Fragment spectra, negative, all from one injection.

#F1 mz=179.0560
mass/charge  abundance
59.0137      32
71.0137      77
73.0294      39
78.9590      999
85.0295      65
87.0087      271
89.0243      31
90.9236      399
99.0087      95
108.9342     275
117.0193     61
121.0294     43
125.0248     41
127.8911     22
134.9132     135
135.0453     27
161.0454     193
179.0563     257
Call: The ion is C6H11O6-. Much of the strong signal is not assigned to this ion. The spectrum may be mixed. RT 14.0 min. Collision energy 40.

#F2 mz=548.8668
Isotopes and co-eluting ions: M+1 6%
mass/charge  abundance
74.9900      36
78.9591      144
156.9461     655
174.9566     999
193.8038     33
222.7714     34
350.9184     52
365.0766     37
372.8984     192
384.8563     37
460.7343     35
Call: Reads as inorganic or metal-containing ion. RT 14.0 min. Collision energy 40.

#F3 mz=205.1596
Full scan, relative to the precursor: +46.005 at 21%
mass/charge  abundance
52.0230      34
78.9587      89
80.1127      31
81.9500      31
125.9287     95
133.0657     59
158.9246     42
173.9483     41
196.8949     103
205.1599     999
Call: Ion C14H21O-, likely [M-H]- of C14H22O; structure open. RT 14.0 min. Collision energy 40.

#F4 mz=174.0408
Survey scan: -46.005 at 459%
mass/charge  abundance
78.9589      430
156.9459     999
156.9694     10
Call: Best ion formula, uncertain: C6H8NO5-. Much of the strong signal is not assigned to this ion. RT 14.1 min. Collision energy 40.

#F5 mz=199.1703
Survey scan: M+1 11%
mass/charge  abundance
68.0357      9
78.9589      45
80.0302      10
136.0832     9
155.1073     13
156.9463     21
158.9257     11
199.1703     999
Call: Best ion formula, uncertain: C12H23O2-. RT 14.0 min. Collision energy 40.

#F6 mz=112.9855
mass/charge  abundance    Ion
57.0344      29
68.9957      999          CF3- (CO2 lost)
69.0344      23
85.0294      66
112.9855     49           C2F3O2- (precursor)
Call: Likely Trifluoroacetic acid, O=C(O)C(F)(F)F (C2HF3O2, [M-H]-). RT 14.1 min. Collision energy 40.
Chance of each structure for C2HF3O2 [M-H]-: Trifluoroacetic acid, O=C(O)C(F)(F)F 0.82 | none of these 0.18

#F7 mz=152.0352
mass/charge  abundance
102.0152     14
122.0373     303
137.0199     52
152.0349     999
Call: Ion C7H6NO3-, likely [M-H]- of C7H7NO3; structure open. RT 14.1 min. Collision energy 40.

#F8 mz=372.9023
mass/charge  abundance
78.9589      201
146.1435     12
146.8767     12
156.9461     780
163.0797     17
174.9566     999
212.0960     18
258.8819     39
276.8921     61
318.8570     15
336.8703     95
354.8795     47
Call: Reads as inorganic or metal-containing ion. RT 14.1 min. Collision energy 40.

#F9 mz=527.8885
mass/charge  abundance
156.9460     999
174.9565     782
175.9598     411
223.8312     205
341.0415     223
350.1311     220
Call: Reads as inorganic or metal-containing ion. RT 14.0 min. Collision energy 40.

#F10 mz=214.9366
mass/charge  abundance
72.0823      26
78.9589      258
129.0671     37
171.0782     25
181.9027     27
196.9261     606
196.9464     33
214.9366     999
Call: Reads as inorganic or metal-containing ion. RT 14.0 min. Collision energy 40.

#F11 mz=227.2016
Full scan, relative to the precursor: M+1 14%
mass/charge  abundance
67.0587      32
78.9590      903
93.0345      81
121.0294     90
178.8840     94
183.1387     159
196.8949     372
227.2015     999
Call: Best ion formula, uncertain: C14H27O2-. RT 14.1 min. Collision energy 40.

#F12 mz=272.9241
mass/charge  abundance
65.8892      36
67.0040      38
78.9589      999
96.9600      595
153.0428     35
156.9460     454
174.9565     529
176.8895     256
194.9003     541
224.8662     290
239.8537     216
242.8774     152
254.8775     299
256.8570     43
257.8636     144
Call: Reads as inorganic or metal-containing ion. The spectrum may be mixed. RT 14.0 min. Collision energy 40.

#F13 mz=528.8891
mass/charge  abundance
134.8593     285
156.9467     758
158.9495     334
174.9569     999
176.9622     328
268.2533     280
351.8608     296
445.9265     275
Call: Reads as inorganic or metal-containing ion. RT 14.0 min. Collision energy 40.

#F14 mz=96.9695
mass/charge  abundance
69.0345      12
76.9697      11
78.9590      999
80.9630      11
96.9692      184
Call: Reads as inorganic or metal-containing ion. RT 14.1 min. Collision energy 40.

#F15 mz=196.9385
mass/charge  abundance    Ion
78.9590      999          O3P- metaphosphate
116.9285     22
178.8838     67
178.9282     21
182.0735     11
196.9388     214          CH4NaO6P2- (precursor)
Call: Likely Medronic acid, O=P(O)(O)CP(=O)(O)O (CH6O6P2, [M+Na-2H]-). Likely class: Organic phosphonic acids and derivatives. Another ion of the same compound would help confirm this. RT 14.1 min. Collision energy 40.

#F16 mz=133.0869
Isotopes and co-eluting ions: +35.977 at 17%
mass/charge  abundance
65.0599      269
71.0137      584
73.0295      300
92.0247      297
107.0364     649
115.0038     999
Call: Best ion formula, uncertain: C6H13O3-. RT 14.0 min. Collision energy 40.

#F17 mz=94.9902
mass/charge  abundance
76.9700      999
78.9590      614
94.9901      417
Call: Best ion formula, uncertain: CH4O3P-. The spectrum may be mixed. RT 14.1 min. Collision energy 40.

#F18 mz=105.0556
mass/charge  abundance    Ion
59.0136      999          C2H3O2- (C2H6O lost)
59.9961      201
61.0292      354          C2H5O2- (C2H4O lost)
78.9591      155
Call: [M-H]- of C4H10O3; a weak lead is Diethylene glycol, OCCOCCO or something close to it. Likely class: Organooxygen compounds. RT 14.0 min. Collision energy 40.
Chance of each structure for C4H10O3 [M-H]-: Diethylene glycol, OCCOCCO 0.50 | none of these 0.50

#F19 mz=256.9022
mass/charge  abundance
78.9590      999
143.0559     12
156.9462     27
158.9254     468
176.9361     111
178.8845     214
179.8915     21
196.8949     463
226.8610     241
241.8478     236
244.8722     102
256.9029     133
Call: Reads as inorganic or metal-containing ion. The spectrum may be mixed. RT 14.0 min. Collision energy 40.

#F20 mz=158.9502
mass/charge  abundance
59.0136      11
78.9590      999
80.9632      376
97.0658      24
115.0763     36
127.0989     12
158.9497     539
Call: Reads as inorganic or metal-containing ion. The spectrum may be mixed. RT 14.1 min. Collision energy 40.

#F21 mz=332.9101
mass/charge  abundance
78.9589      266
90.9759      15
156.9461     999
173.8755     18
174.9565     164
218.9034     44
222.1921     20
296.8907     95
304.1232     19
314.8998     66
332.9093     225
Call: Reads as inorganic or metal-containing ion. RT 14.0 min. Collision energy 40.

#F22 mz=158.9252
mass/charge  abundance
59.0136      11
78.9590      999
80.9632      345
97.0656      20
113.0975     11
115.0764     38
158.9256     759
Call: Reads as inorganic or metal-containing ion. RT 14.1 min. Collision energy 40.

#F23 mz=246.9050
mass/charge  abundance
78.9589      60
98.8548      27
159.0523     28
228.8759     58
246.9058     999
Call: Reads as inorganic or metal-containing ion. RT 14.1 min. Collision energy 40.

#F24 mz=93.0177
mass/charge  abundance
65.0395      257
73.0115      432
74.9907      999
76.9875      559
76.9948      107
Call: Precursor loses HF to 73.0115. The spectrum may be mixed. RT 14.0 min. Collision energy 40.

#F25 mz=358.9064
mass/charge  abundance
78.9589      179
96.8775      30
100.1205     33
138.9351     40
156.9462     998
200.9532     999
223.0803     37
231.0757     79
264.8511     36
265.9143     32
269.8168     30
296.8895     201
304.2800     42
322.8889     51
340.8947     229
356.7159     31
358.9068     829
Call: Reads as inorganic or metal-containing ion. RT 14.0 min. Collision energy 40.

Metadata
Acquired on: Thermo Q Exactive HF-X Orbitrap
Study design: Untargeted metabolomics of mouse cortex and hippocampus compares normal daily sleep, rebound sleep after gentle sleep deprivation, and sickness sleep after LPS injection. All samples were collected at the same time of day to remove circadian effects.
Run type: pooled QC
Method: data-dependent MS/MS, negative mode
Run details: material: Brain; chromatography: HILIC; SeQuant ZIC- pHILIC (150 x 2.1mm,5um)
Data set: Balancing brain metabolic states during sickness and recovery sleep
